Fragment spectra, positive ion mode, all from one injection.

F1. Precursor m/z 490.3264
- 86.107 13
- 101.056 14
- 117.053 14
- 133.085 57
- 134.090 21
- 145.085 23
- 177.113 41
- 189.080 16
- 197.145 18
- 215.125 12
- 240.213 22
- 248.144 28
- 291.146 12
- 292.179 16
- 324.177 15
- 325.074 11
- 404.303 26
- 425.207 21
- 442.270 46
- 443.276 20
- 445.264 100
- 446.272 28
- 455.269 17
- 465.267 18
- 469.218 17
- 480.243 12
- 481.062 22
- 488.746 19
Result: Neutral losses: C2H7N to 445.264. By mass alone: 117.053 C5H9O3+. tR 148 s.

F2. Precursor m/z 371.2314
- 89.059 66 = C4H9O2+
- 96.119 7
- 133.087 100 = C6H13O3+
- 135.100 11 = C6H15O3+
- 175.092 21
- 177.113 100 = C8H17O4+
- 177.146 12
- 178.110 14
- 195.128 16
- 196.970 15
- 221.042 9
- 221.149 20
- 221.192 19 = C15H25O+
- 222.146 15
- 229.129 12
- 263.145 6
- 263.215 10
- 265.139 15
- 283.174 24 = C12H27O7+
- 297.187 9
- 303.915 7
- 337.202 9
- 342.116 9
- 352.101 11
- 356.993 9
- 369.196 10
Result: The ion is C16H35O9+. A better scan would help confirm this. Estimated probability 0.92. tR 149 s.

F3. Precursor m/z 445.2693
- 101.057 5
- 116.072 5
- 133.066 5 = C9H9O+
- 133.087 53 = C6H13O3+
- 133.140 6
- 145.087 18 = C7H13O3+
- 177.111 15 = C8H17O4+
- 178.117 5
- 204.098 6
- 204.122 9
- 207.129 6
- 215.136 8
- 239.150 8 = C10H23O6+
- 240.105 5
- 248.150 5
- 249.151 8
- 265.163 5 = C12H25O6+
- 295.167 6
- 337.200 12
- 357.214 11 = C15H33O9+
- 365.155 5
- 366.235 5
- 398.240 16
- 401.240 5 = C17H37O10+
- 402.242 5
- 442.262 6
- 443.260 6
- 445.265 100
Result: Ion formula probably C19H41O11+. Another ion of the same compound would help confirm this. Estimated probability 0.64. tR 149 s.

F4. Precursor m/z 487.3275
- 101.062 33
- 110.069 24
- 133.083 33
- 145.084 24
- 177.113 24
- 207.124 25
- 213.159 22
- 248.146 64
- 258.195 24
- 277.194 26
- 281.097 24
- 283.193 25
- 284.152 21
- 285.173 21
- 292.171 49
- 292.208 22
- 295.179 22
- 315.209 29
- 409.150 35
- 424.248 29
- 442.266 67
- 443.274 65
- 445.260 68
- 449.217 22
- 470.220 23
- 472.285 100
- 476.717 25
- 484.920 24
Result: Neutral losses: C2H7N to 442.266. tR 152 s.

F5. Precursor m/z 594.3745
- 87.034 4
- 133.085 20 = C6H13O3+
- 145.096 3
- 152.084 4
- 163.116 4
- 171.101 8 = C9H15O3+
- 177.111 17 = C8H17O4+
- 178.113 7
- 186.091 4 = C12H12NO+
- 188.126 4 = C9H18NO3+
- 197.113 4
- 221.139 4 = C10H21O5+
- 226.078 3
- 227.059 4
- 239.150 6 = C10H23O6+
- 292.139 3 = C12H22NO7+
- 334.188 5
- 334.905 4
- 442.741 3
- 515.737 5
- 520.715 3
- 556.293 3
- 577.337 66 = C25H53O14+
- 577.392 8
- 578.343 27
- 579.361 5
- 587.477 5
- 594.369 100 = C25H56NO14+ precursor
Result: The ion is C25H56NO14+. Class: Glycerolipids. A better scan would help confirm this. Estimated probability 0.94. tR 164 s.

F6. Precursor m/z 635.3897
- 89.060 47 = C4H9O2+ (*CCOCCO)
- 130.090 12
- 133.086 100 = C6H13O3+ (*CCOCCOCCO)
- 134.050 12
- 177.111 57 = C8H17O4+ (*CCOCCOCCOCCO)
- 221.140 28 = C10H21O5+ (*CCOCCOCCOCCOCCO)
- 228.116 11
- 239.142 11 = C17H19O+
- 263.146 12
- 264.157 11
- 265.163 14 = C12H25O6+ (*CCOCCOCCOCCOCCOCCO)
- 338.221 11
- 349.159 15
- 352.231 11
- 353.224 12
- 365.121 17
- 370.968 12
- 397.244 19 = C18H37O9+ (*CCOCCOCCOCCOCCOCCOCCOCCOCCO)
- 441.282 17
- 485.327 14 = C23H49O10+
- 514.317 11
- 548.350 15
- 552.637 16
- 576.817 11
- 600.736 14
- 621.345 18
- 632.253 12
- 633.252 11
Result: [M+H]+ of C28H58O15, probably HO-PEG14-OH, OCCOCCOCCOCCOCCOCCOCCOCCOCCOCCOCCOCCOCCOCCO. Estimated probability 0.84. tR 182 s.
Chance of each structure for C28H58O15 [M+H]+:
HO-PEG14-OH, OCCOCCOCCOCCOCCOCCOCCOCCOCCOCCOCCOCCOCCOCCO, p=0.84
not listed, p=0.16

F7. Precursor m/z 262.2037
- 120.955 4
- 171.128 7
- 188.127 16 = C9H18NO3+
- 189.132 5
- 206.139 100 = C9H20NO4+
- 207.154 17
- 208.143 4
- 242.127 9
- 243.078 4
Result: Likely formula C13H27NO4 ([M+H]+, ion C13H28NO4+). A better scan would help confirm this. Estimated probability 0.72. tR 185 s.

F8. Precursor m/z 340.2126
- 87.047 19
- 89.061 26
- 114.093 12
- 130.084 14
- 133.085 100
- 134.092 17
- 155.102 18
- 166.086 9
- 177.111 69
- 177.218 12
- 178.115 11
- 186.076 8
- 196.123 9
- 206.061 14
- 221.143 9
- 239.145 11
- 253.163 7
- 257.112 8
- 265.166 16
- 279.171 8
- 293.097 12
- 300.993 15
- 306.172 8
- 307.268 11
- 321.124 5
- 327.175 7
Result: Candidate ion formulas, none certain: C18H30NO5+, score 0.35. By mass alone: 114.093 C6H12NO+, 89.061 C4H9O2+. tR 186 s.

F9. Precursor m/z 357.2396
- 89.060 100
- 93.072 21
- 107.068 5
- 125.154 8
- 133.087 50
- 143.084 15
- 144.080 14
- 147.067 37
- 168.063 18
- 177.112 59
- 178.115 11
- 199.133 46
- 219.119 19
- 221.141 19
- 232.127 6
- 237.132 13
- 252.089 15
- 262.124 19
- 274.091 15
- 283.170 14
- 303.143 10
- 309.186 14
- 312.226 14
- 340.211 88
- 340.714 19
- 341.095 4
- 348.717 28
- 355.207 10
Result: Candidate ion formulas, none certain: C18H33N2O5+, score 0.44. Neutral losses: NH3 to 340.211. By mass alone: 89.060 C4H9O2+. tR 186 s.

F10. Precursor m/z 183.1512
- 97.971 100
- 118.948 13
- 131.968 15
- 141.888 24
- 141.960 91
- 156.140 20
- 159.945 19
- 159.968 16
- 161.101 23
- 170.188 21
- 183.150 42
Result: Ion formula probably C10H19N2O+. A better scan would help confirm this. Some main peaks are unassigned, so the spectrum may be mixed. tR 201 s.

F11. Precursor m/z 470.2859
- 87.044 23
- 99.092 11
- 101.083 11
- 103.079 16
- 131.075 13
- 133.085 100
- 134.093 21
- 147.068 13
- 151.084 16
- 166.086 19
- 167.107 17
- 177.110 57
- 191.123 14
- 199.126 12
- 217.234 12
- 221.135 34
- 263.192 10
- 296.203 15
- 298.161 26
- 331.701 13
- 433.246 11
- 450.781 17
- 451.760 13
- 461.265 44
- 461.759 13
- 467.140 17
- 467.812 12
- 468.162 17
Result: By mass alone: 99.092 C5H11N2+, 87.044 C4H7O2+. tR 202 s.

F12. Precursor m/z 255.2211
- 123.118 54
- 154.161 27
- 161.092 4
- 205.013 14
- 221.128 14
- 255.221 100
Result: By mass alone: 154.161 C10H20N+. tR 213 s.

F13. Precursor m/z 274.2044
- 144.138 46 = C8H18NO+
- 146.091 4
- 170.112 22
- 188.127 100 = C9H18NO3+
- 190.906 7
- 201.159 21
- 220.912 14
- 222.228 15
- 237.156 18
Result: Ion formula probably C14H28NO4+. A better scan would help confirm this. Estimated probability 0.58. tR 220 s.

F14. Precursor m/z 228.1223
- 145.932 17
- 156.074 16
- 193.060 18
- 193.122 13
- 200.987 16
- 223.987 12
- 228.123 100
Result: The ion is C9H19NNaO4+. Another ion of the same compound would help confirm this. tR 241 s.

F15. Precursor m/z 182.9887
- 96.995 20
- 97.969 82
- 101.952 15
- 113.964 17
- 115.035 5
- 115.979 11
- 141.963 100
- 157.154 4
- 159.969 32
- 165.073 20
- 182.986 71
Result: Reads as inorganic or metal-containing ion. Estimated probability 0.80. tR 243 s.

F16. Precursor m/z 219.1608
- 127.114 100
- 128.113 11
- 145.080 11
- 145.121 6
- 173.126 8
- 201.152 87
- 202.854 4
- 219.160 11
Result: Ion formula probably C11H23O4+. A better scan would help confirm this. Some main peaks are unassigned, so the spectrum may be mixed. tR 257 s.

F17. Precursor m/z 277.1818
- 96.092 2
- 97.068 2
- 105.069 3 = C8H9+
- 109.067 4
- 117.072 3
- 123.083 5
- 123.118 4 = C9H15+
- 135.081 3 = C9H11O+
- 143.084 2 = C11H11+
- 149.094 4
- 160.982 3
- 161.136 4
- 162.105 4
- 173.134 3 = C13H17+
- 174.143 3
- 179.109 4 = C11H15O2+
- 187.147 3 = C14H19+
- 209.134 3 = C16H17+
- 215.178 5 = C16H23+
- 219.141 2
- 231.176 27 = C16H23O+
- 232.181 6
- 241.166 4
- 259.169 7 = C17H23O2+
- 260.171 5
- 272.205 4
- 272.975 2
- 277.181 100 = C17H25O3+ precursor
Result: Ion formula probably C17H25O3+. Estimated probability 0.79. tR 259 s.
Chance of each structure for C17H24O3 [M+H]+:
13-Keto-8(14)-Podocarpen-18-oic acid, CC1(C(=O)O)CCCC2(C)C3CCC(=O)C=C3CCC12, p=0.15
not listed, p=0.85

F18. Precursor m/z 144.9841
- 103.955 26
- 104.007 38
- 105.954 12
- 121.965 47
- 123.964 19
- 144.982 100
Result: Ion formula probably C5H2N2NaS+. A better scan would help confirm this. tR 263 s.

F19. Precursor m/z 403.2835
- 270.243 100 = C16H32NO2+
- 271.247 18
- 403.282 22 = C20H39N2O6+ precursor
Result: Ion formula probably C20H39N2O6+. Estimated probability 0.52. tR 267 s.
Chance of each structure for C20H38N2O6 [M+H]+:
CCCCCCCCCCCC(=O)N(CCO)CCN(CC(=O)O)CC(=O)O, p=0.43
not listed, p=0.57

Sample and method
Organism: Homo sapiens
Mass spectrometer: maXis
Preparation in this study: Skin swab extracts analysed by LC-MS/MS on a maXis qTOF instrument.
Material: skin swab extract
Title: skin swabs
Keywords: skin swabs, lesions
MassIVE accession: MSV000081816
